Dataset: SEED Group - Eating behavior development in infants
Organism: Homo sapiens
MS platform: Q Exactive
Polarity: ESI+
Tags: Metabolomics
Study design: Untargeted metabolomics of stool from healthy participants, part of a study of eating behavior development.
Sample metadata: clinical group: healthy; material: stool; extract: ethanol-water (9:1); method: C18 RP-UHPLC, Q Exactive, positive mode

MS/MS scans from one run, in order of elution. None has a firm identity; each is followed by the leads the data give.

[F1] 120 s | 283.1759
dominant (30-100%) | 89.0598 [C4H9O2+]	133.0860
intermediate (5-30%) | 57.0704 [C4H9+]	70.0654	87.0442 [C4H7O2+]	169.0971	177.1125 [C8H17O4+]	239.1492 [C10H23O6+ (C2H4O lost)]	255.0174	273.0279
Assignment: [M+H]+ of C12H26O7, probably Hexaethylene glycol, OCCOCCOCCOCCOCCOCCO. Class: Organooxygen compounds.
Structure candidates for C12H26O7 [M+H]+, most likely first: Hexaethylene glycol, OCCOCCOCCOCCOCCOCCO, p=86% | other, p=14%

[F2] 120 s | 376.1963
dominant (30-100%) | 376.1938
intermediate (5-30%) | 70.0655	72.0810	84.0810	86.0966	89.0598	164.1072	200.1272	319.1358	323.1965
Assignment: By mass alone: 164.1072 C10H14NO+, 89.0598 C4H9O2+, 86.0966 C5H12N+, 84.0810 C5H10N+, 72.0810 C4H10N+, 70.0655 C4H8N+. Often a marker: 89.0598 (polyethylene glycol unit), 86.0966 (leucine or isoleucine immonium), 84.0810 (lysine or pipecolate immonium); isomers are possible. Formula: undetermined. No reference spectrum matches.

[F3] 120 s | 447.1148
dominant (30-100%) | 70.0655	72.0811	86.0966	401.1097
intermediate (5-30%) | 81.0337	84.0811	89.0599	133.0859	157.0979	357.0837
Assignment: Neutral losses: CH2O2 to 401.1097. Tentative formulas, best first: C19H19N4O9+ (score 0.53, explains 86%); C17H24N2O10P+ (score 0.27, explains 86%); C22H20N2NaO7+ (score 0.15, explains 86%). The first would be C19H18N4O9 as [M+H]+. If C19H19N4O9+: main product ions: 401.1097 C18H17N4O7+, 357.0837 C16H13N4O6+, 157.0979 C7H13N2O2+, 89.0599 C4H9O2+, 86.0966 C5H12N+, 84.0811 C5H10N+, 81.0337 C5H5O+, 72.0811 C4H10N+, 70.0655 C4H8N+. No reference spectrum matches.

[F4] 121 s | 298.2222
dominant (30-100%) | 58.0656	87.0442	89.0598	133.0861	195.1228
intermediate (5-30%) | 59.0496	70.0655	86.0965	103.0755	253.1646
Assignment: Neutral losses: C2H7N to 253.1646. By mass alone: 89.0598 C4H9O2+, 87.0442 C4H7O2+, 86.0965 C5H12N+, 70.0655 C4H8N+, 59.0496 C3H7O+, 58.0656 C3H8N+. Often a marker: 89.0598 (polyethylene glycol unit); isomers are possible. Formula: undetermined. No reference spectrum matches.

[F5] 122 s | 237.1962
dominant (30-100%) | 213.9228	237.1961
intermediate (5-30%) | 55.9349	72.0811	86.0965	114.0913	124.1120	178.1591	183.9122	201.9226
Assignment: Best ion formula, uncertain: C14H25N2O+. The call may need more than this one scan.

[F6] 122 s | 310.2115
dominant (30-100%) | 310.2126 [C16H28N3O3+ precursor]
intermediate (5-30%) | 70.0655 [C4H8N+]	72.0811 [C4H10N+]	84.0809 [C5H10N+]	86.0966 [C5H12N+]	89.0598	99.0442 [C5H7O2+]	114.0915 [C6H12NO+]	197.1285 [C10H17N2O2+]	292.1657
Assignment: Likely formula C16H27N3O3 ([M+H]+, ion C16H28N3O3+). A better scan would help confirm this.

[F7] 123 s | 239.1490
dominant (30-100%) | 89.0598 [C4H9O2+]	133.0860
intermediate (5-30%) | 84.0809	84.9598	148.1123	175.1231	211.1404	221.1244
minor (0-5%) | 56.9653	70.0655
Assignment: [M+H]+ of C10H22O6; a weak lead is pentaethylene glycol, OCCOCCOCCOCCOCCO or something close to it.
Structure candidates for C10H22O6 [M+H]+, most likely first: pentaethylene glycol, OCCOCCOCCOCCOCCO, p=45% | other, p=55%

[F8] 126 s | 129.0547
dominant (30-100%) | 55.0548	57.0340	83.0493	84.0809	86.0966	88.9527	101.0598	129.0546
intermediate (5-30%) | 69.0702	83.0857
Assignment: Neutral losses: CO to 101.0598, CH2O2 to 83.0493, C2H2O3 to 55.0548. By mass alone: 101.0598 C5H9O2+, 83.0493 C5H7O+, 69.0702 C5H9+, 57.0340 C3H5O+, 55.0548 C4H7+. Formula: undetermined. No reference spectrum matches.

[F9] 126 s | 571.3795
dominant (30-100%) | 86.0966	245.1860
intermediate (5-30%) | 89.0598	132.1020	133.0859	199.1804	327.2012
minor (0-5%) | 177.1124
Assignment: By mass alone: 132.1020 C6H14NO2+, 89.0598 C4H9O2+, 86.0966 C5H12N+. Often a marker: 86.0966 (leucine or isoleucine immonium); isomers are possible. Tentative formulas, best first: C26H55N2O11+ (score 0.18, explains 92%). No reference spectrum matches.

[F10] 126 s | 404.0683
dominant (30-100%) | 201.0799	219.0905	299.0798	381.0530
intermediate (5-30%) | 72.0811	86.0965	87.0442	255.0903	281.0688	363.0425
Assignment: By mass alone: 87.0442 C4H7O2+, 86.0965 C5H12N+, 72.0811 C4H10N+. Formula: undetermined. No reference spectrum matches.

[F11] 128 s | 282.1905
dominant (30-100%) | 89.0598 [C4H9O2+]	133.0860
intermediate (5-30%) | 146.0602	177.1122 [C8H17O4+]	188.0706	282.1907 [C12H28NO6+ precursor]
minor (0-5%) | 87.0441 [C4H7O2+]	96.0443
Assignment: [M+NH4]+ of C12H24O6, probably 18-Crown-6, C1COCCOCCOCCOCCOCCO1. Class: Organooxygen compounds.
Structure candidates for C12H24O6 [M+NH4]+, most likely first: 18-Crown-6, C1COCCOCCOCCOCCOCCO1, p=79% | other, p=21%

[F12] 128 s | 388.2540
dominant (30-100%) | 89.0598 [C4H9O2+]	133.0859
intermediate (5-30%) | 62.0605	86.0965	87.0441 [C4H7O2+]	177.1122 [C8H17O4+]	327.2011 [C14H31O8+ (C2H7NO lost)]
minor (0-5%) | 103.0390 [C4H7O3+]	283.1745
Assignment: [M+NH4]+ of C16H34O9, probably Octaethylene glycol, OCCOCCOCCOCCOCCOCCOCCOCCO. Class: Organooxygen compounds.
Structure candidates for C16H34O9 [M+NH4]+, most likely first: Octaethylene glycol, OCCOCCOCCOCCOCCOCCOCCOCCO, p=87% | other, p=13%

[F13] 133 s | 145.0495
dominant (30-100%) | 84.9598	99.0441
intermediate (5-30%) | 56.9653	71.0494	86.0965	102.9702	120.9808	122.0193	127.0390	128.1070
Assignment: Neutral losses: H2O to 127.0390, CH2O2 to 99.0441, C2H2O3 to 71.0494. By mass alone: 127.0390 C6H7O3+, 99.0441 C5H7O2+, 71.0494 C4H7O+. Formula: undetermined. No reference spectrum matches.

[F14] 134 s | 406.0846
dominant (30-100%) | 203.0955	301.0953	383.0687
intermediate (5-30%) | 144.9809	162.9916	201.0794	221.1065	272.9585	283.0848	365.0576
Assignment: Likely calcium adduct ion: CaC14H24NO8S+.

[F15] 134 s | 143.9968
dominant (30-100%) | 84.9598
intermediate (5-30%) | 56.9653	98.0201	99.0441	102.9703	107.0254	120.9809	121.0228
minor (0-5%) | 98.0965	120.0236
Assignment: Likely inorganic or metal-containing ion. A better scan would help confirm this.

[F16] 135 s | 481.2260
dominant (30-100%) | 481.2253 [C20H34N4NaO8+ precursor]
intermediate (5-30%) | 349.1838
minor (0-5%) | 70.0656 [C4H8N+]	72.0811 [C4H10N+]	84.0807 [C5H10N+]	86.0967 [C5H12N+]	110.0711 [C5H8N3+]	350.1880
Assignment: Likely formula C20H34N4O8 ([M+Na]+, ion C20H34N4NaO8+). This ion alone may not settle the call.

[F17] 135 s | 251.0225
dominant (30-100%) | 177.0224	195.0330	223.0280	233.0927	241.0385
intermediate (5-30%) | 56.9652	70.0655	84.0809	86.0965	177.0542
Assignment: Likely calcium adduct ion: CaC10H11O5+.

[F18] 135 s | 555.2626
dominant (30-100%) | 393.2099 [C16H34NaO9+]	555.2631 [C22H44NaO14+ precursor]
minor (0-5%) | 70.0655	87.0442 [C4H7O2+]	89.0598 [C4H9O2+]	133.0857	301.0700	394.2137
Assignment: Likely formula C22H44O14 ([M+Na]+, ion C22H44NaO14+).
Structure candidates for C22H44O14 [M+Na]+, most likely first: OCCOCCOCCOCCOCCOCCOCCOCCOC1OC(CO)C(O)C(O)C1O (in silico), p=18% | other, p=82%

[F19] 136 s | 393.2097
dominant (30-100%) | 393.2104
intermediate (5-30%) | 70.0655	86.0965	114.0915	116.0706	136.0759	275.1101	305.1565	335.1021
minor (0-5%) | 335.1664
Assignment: By mass alone: 136.0759 C8H10NO+, 116.0706 C5H10NO2+, 114.0915 C6H12NO+, 86.0965 C5H12N+, 70.0655 C4H8N+. Often a marker: 136.0759 (tyrosine immonium), 86.0965 (leucine or isoleucine immonium), 70.0655 (proline immonium); isomers are possible. Formula: undetermined. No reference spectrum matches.

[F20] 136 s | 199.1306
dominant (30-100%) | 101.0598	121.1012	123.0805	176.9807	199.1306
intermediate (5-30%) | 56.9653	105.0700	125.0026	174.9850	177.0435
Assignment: By mass alone: 123.0805 C8H11O+. Formula: undetermined. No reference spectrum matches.

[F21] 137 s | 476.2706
dominant (30-100%) | 89.0598 [C4H9O2+]	133.0860	327.2013 [C14H31O8+]
intermediate (5-30%) | 86.0966	177.1123 [C8H17O4+]	301.0725
minor (0-5%) | 87.0441 [C4H7O2+]	199.1306	283.1748 [C12H27O7+]	328.2041
Assignment: Likely formula C19H38O12 ([M+NH4]+, ion C19H42NO12+).
Structure candidates for C19H38O12 [M+NH4]+, most likely first: OCCOCCOCCOCCOCCOCCOCCOC1OCC(O)C(O)C1O (in silico), p=14% | OCCOCCOCCOCCOCCOCCOCCOC1OC(CO)C(O)C1O (in silico), p=3% | other, p=83%

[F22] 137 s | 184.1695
dominant (30-100%) | 84.0809 [C5H10N+]	84.9598
intermediate (5-30%) | 56.9652	102.9703	138.0915	143.9969	162.0073	184.1696 [C11H22NO+ precursor]
minor (0-5%) | 161.0648	168.0810
Assignment: Likely formula C11H21NO ([M+H]+, ion C11H22NO+).

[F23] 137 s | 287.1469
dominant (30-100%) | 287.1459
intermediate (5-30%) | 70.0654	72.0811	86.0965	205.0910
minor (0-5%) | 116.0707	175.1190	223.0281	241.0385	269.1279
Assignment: By mass alone: 116.0707 C5H10NO2+, 86.0965 C5H12N+, 72.0811 C4H10N+, 70.0654 C4H8N+. Often a marker: 86.0965 (leucine or isoleucine immonium), 70.0654 (proline immonium); isomers are possible. Formula: undetermined. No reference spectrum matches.

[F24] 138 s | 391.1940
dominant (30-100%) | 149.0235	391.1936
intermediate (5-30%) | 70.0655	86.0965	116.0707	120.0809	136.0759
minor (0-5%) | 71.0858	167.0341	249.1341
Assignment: By mass alone: 136.0759 C8H10NO+, 120.0809 C8H10N+, 116.0707 C5H10NO2+, 86.0965 C5H12N+, 71.0858 C5H11+, 70.0655 C4H8N+. Often a marker: 136.0759 (tyrosine immonium), 86.0965 (leucine or isoleucine immonium), 70.0655 (proline immonium); isomers are possible. Formula: undetermined. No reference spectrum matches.

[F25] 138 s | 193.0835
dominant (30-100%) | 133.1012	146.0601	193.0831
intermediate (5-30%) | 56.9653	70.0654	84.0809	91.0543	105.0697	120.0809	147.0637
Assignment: By mass alone: 120.0809 C8H10N+, 84.0809 C5H10N+, 70.0654 C4H8N+. Often a marker: 70.0654 (proline immonium); isomers are possible. Formula: undetermined. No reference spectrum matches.

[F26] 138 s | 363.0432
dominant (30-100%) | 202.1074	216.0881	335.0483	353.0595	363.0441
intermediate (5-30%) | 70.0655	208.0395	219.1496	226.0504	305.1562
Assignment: Neutral losses: CO to 335.0483. By mass alone: 70.0655 C4H8N+. Formula: undetermined. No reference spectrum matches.

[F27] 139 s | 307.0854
dominant (30-100%) | 124.0870 [C6H10N3+]	204.0439 [C6H10N3O3S+]	307.0855 [C13H15N4O3S+ precursor]
intermediate (5-30%) | 70.0655 [C4H8N+]	96.0444 [C5H6NO+]	116.0707 [C5H10NO2+]	123.0791 [C6H9N3+•]	136.0394 [C7H6NO2+]	184.0065 [C7H6NO3S+]	241.1084 [C13H13N4O+ (H2O2S lost)]
Assignment: Tentatively Cc1cc(C)nc(NS(=O)(=O)c2ccc(NC=O)cc2)n1 (C13H14N4O3S, [M+H]+). Class: Benzene and substituted derivatives.
Structure candidates for C13H14N4O3S [M+H]+, most likely first: Cc1cc(C)nc(NS(=O)(=O)c2ccc(NC=O)cc2)n1, p=70% | other, p=30%

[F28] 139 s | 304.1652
dominant (30-100%) | 72.0811 [C4H10N+]	144.0809 [C10H10N+]	159.0918 [C10H11N2+]	188.0706 [C11H10NO2+]	205.0975 [C11H13N2O2+ (C5H9NO lost)]	287.1388 [C16H19N2O3+ (NH3 lost)]
intermediate (5-30%) | 132.0808 [C9H10N+]	170.0602 [C11H8NO+]	195.0918 [C13H11N2+]	285.1230
Assignment: [M+H]+ of C16H21N3O3; probably Val-trp, CC(C)C(N)C(=O)NC(Cc1c[nH]c2ccccc12)C(=O)O or a near isomer. Class: Carboxylic acids and derivatives.
Structure candidates for C16H21N3O3 [M+H]+, most likely first: Val-trp, CC(C)C(N)C(=O)NC(Cc1c[nH]c2ccccc12)C(=O)O, p=73% | tryptophylvaline, CC(C)C(NC(=O)C(N)Cc1c[nH]c2ccccc12)C(=O)O, p=4% | 2-(2-aminopentanoylamino)-3-(1H-indol-3-yl)propanoic acid, CCCC(N)C(=O)NC(Cc1c[nH]c2ccccc12)C(=O)O, p=3% | other, p=20%

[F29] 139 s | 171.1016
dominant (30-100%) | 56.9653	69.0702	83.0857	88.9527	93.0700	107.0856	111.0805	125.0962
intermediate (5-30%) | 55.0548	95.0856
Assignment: Neutral losses: CH2O2 to 125.0962, C2H4O2 to 111.0805, CH2O2 + H2O to 107.0856. By mass alone: 125.0962 C8H13O+, 111.0805 C7H11O+, 107.0856 C8H11+, 95.0856 C7H11+, 93.0700 C7H9+, 83.0857 C6H11+, 69.0702 C5H9+, 55.0548 C4H7+. Formula: undetermined. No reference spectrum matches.

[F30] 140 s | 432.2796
dominant (30-100%) | 89.0598 [C4H9O2+]	103.0391 [C4H7O3+]	133.0860
intermediate (5-30%) | 72.0811	86.0965	87.0442 [C4H7O2+]	90.0630	131.0705 [C6H11O3+]	134.0894	177.1123 [C8H17O4+]
Assignment: [M+NH4]+ of C18H38O10, probably Nonaethylene glycol, OCCOCCOCCOCCOCCOCCOCCOCCOCCO. Class: Organooxygen compounds.
Structure candidates for C18H38O10 [M+NH4]+, most likely first: Nonaethylene glycol, OCCOCCOCCOCCOCCOCCOCCOCCOCCO, p=82% | other, p=18%
